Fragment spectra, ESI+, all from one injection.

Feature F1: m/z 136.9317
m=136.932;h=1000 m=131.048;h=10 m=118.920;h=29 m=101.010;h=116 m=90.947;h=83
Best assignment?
Reads as inorganic or metal-containing ion. This scan alone may not settle the call. tR 156 s.

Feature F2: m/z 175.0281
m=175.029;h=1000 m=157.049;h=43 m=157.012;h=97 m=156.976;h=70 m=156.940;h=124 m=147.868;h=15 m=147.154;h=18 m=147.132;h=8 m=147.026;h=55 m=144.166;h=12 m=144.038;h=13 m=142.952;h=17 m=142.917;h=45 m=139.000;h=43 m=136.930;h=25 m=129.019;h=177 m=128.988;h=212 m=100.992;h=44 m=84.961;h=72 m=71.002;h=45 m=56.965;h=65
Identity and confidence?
Reads as inorganic or metal-containing ion. This scan alone may not settle the call. tR 157 s.

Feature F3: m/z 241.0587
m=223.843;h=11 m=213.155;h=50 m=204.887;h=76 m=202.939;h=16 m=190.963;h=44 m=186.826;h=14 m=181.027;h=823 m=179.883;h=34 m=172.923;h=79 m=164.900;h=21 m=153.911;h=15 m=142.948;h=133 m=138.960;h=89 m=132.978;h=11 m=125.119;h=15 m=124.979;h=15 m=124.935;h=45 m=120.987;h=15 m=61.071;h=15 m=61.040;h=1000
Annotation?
Candidate ion formulas, none certain: C6H14N2O6P+, score 0.09. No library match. tR 159 s.

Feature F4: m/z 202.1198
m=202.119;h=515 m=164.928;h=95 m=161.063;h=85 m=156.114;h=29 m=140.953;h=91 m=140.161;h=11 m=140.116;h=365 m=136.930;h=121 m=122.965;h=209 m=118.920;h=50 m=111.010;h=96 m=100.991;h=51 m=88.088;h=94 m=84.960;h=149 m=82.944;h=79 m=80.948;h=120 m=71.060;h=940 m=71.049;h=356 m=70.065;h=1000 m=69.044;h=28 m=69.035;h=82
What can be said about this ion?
[M+H]+ of C8H15N3O3; best candidate, uncertain: 2-Oxo-5-(3,3-dimethylguanidine-1-yl)pentanoic acid, CN(C)C(N)=NCCCC(=O)C(=O)O. Class: Carboxylic acids and derivatives. This scan alone may not settle the call. tR 160 s.
Peaks:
69.035 = C4H5O+
70.065 = C4H8N+
71.049 = C4H7O+
71.060 = C3H7N2+
88.088 = C3H10N3+
202.119 = C8H16N3O3+ precursor
Possible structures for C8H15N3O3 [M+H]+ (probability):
2-Oxo-5-(3,3-dimethylguanidine-1-yl)pentanoic acid, CN(C)C(N)=NCCCC(=O)C(=O)O, p=57%
5-(3,3'-dimethylguanidino)-2-oxopentanoate, CN=C(NC)NCCCC(=O)C(=O)O, p=30%
something else, p=13%

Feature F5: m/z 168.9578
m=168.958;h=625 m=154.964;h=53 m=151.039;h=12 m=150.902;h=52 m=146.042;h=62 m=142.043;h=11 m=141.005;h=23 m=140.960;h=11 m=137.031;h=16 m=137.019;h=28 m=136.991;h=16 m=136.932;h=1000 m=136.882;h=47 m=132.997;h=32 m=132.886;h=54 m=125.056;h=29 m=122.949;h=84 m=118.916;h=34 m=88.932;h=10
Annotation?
Reads as inorganic or metal-containing ion. tR 161 s.

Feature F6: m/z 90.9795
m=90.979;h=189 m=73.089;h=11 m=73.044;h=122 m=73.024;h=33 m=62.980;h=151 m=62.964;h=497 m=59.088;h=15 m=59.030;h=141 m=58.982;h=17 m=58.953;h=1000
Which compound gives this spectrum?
Reads as inorganic or metal-containing ion. tR 162 s.

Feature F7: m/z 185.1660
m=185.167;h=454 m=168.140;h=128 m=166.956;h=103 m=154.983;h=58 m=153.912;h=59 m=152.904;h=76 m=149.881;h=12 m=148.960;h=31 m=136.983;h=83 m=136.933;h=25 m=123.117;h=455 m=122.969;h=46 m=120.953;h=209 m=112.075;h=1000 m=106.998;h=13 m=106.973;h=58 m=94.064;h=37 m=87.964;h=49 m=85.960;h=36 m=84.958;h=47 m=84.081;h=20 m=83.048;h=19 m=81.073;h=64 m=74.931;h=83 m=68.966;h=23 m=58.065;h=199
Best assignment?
The ion is C10H21N2O+. This scan alone may not settle the call. tR 162 s.
Peaks:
58.065 = C3H8N+
112.075 = C6H10NO+ (C4H11N lost)
123.117 = C9H15+ (CH6N2O lost)
185.167 = C10H21N2O+ precursor

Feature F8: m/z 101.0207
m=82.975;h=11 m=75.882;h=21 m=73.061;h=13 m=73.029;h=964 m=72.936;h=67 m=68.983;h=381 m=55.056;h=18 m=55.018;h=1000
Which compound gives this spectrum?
No formula scored well. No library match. tR 164 s.

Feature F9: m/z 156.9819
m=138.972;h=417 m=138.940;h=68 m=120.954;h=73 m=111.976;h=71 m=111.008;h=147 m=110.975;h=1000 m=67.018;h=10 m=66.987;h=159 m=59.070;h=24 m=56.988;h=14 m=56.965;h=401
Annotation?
Reads as inorganic or metal-containing ion. tR 164 s.

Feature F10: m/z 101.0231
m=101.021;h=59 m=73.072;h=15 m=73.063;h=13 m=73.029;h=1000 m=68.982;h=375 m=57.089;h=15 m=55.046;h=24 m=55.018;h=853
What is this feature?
The ion is C4H5O3+. tR 165 s.
Peaks:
55.018 = C3H3O+ (CH2O2 lost)
73.029 = C3H5O2+ (CO lost)
Possible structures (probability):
Succinic acid, O=C(O)CCC(=O)O as [M+H-H2O]+, p=30%
Succinic anhydride, O=C1CCC(=O)O1 as [M+H]+, p=6%
something else, p=64%

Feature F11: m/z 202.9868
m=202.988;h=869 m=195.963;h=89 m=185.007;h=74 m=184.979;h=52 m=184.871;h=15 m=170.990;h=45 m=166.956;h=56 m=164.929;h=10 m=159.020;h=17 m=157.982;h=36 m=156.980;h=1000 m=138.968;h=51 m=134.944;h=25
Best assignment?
Reads as inorganic or metal-containing ion. tR 166 s.

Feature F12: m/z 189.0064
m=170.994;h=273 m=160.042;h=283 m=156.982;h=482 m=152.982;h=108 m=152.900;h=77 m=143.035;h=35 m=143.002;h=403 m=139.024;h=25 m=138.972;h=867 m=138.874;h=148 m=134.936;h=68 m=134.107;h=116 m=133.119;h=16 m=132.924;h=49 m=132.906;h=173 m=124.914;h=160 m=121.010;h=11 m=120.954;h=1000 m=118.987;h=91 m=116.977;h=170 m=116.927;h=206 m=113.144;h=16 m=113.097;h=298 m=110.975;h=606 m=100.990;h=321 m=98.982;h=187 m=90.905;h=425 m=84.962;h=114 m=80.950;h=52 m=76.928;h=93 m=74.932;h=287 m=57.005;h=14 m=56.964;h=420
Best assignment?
Probably not a sample metabolite as such: calcium adduct ion, CaC5H9O5+. This scan alone may not settle the call. tR 168 s.

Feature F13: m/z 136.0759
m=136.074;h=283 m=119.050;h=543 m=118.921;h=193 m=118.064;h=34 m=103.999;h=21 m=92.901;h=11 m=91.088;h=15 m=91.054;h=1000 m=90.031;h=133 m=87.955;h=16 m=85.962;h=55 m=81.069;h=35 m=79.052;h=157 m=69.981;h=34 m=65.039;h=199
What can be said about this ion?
The ion is C8H10NO+. Class: Phenols. This scan alone may not settle the call. tR 170 s.
Peaks:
65.039 = C5H5+ (C3H5NO lost)
91.054 = C7H7+ (CH3NO lost)
119.050 = C8H7O+ (NH3 lost)

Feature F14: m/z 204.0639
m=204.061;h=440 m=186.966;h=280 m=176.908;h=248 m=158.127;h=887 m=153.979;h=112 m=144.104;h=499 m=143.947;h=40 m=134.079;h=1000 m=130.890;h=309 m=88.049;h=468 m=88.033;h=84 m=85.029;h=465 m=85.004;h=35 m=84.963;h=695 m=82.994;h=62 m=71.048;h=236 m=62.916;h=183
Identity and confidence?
The ion is C9H11NNaO3+. Another ion of the same compound would help confirm this. Much of the strong signal is not assigned to this ion. tR 170 s.

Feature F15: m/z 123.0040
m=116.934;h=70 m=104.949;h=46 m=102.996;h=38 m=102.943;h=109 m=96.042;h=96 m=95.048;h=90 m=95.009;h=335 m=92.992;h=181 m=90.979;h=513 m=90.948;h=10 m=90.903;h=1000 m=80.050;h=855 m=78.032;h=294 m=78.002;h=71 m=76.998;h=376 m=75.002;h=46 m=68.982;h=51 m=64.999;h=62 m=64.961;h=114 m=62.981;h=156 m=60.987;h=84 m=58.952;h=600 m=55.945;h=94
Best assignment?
Reads as inorganic or metal-containing ion. This scan alone may not settle the call. tR 176 s.

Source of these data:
Sample origin: Mus musculus
MS platform: 6545 Q-TOF LC/MS
Treatment: LPS ARDS plus IL4 engineered EVs
Extract: chloroform-methanol-water (1:3:1)
Health: ARDS model
Material: bronchoalveolar lavage fluid
Latitude and longitude as deposited: 40.00 N, 83.02 W
Title: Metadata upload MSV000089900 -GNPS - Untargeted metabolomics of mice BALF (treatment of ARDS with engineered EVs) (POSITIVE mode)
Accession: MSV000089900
